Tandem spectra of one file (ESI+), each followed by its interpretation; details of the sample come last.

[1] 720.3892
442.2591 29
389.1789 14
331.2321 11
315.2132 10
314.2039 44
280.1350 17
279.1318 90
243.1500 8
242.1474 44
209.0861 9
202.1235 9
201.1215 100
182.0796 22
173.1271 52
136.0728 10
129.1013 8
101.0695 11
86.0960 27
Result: Low-mass fragments fit 86.0960 C5H12N+. Commonly read as 86.0960 (leucine or isoleucine immonium), though other structures fit. Observed at 206 s.

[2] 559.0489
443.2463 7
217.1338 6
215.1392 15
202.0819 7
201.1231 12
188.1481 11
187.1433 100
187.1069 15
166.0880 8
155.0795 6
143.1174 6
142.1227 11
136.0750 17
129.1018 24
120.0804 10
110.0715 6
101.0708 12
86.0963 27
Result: Low-mass fragments fit 143.1174 C7H15N2O+, 142.1227 C8H16NO+, 129.1018 C6H13N2O+, 120.0804 C8H10N+, 101.0708 C4H9N2O+, 86.0963 C5H12N+. Commonly read as 86.0963 (leucine or isoleucine immonium), though other structures fit. Observed at 196 s.

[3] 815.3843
815.3843 100 C40H59N6O8S2+ (precursor)
697.4384 2 C38H59N5O7+•
219.1212 2 C10H19O5+
Result: Tentative composition C40H59N6O8S2+. This ion alone may not settle the call. Confidence 0.69. Observed at 307 s.

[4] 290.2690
290.2693 27 C16H36NO3+ (precursor)
243.2511 17
242.2471 100 C15H32NO+ loss of CH4O2
118.0847 10
101.0232 5
88.0753 36 C4H10NO+
Result: Tentative composition C16H36NO3+. Confidence 0.50. Observed at 313 s.
Structure candidates for C16H36NO3 [M]+, most likely first: dodecyl-hydroxy-bis(2-hydroxyethyl)azanium, CCCCCCCCCCCC[N+](O)(CCO)CCO: 43% | not listed: 57%

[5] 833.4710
833.4725 100 C36H74NaO19+ (precursor)
177.1120 1 C8H17O4+
133.0862 1 C6H13O3+
89.0582 1
Result: Tentatively OCCOCCOCCOCCOCCOCCOCCOCCOCCOCCOCCOCCOCCOCCOCCOCCOCCOCCO (C36H74O19, [M+Na]+). Confidence 0.66. Observed at 223 s.
Structure candidates for C36H74O19 [M+Na]+, most likely first: OCCOCCOCCOCCOCCOCCOCCOCCOCCOCCOCCOCCOCCOCCOCCOCCOCCOCCO: 66% | not listed: 34%

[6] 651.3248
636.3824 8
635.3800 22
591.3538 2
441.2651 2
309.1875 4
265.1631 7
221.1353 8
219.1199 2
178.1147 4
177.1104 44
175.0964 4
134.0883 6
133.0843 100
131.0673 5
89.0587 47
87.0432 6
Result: Low-mass fragments fit 89.0587 C4H9O2+, 87.0432 C4H7O2+. Commonly read as 89.0587 (polyethylene glycol unit), though other structures fit. Observed at 207 s.

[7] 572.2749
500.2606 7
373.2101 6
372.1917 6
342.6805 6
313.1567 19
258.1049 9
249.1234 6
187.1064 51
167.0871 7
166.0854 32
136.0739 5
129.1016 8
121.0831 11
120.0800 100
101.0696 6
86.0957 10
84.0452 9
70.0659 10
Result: Low-mass fragments fit 120.0800 C8H10N+, 86.0957 C5H12N+. Commonly read as 120.0800 (phenylalanine immonium), though other structures fit. Observed at 194 s.

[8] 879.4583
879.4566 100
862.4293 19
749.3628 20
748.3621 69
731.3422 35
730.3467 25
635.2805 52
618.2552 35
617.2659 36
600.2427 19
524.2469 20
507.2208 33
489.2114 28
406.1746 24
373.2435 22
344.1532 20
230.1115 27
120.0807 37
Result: Neutral losses: NH3 to 862.4293. Low-mass fragments fit 120.0807 C8H10N+. Commonly read as 120.0807 (phenylalanine immonium), though other structures fit. Observed at 218 s.

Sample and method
Organism: Homo sapiens
Mass spectrometer: maXis
Preparation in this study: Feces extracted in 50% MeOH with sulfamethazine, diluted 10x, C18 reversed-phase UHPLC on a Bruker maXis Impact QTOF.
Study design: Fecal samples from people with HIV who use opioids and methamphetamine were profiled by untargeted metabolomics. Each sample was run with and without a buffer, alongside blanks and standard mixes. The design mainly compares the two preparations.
Extract: 50% methanol
Method: C18 RP-UHPLC, Bruker maXis Impact
Clinical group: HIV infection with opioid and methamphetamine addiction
Material: feces
Treatment: no buffer
Dataset: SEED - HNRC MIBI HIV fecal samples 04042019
Tags: CMI, SEED, HIV, fecal, Human
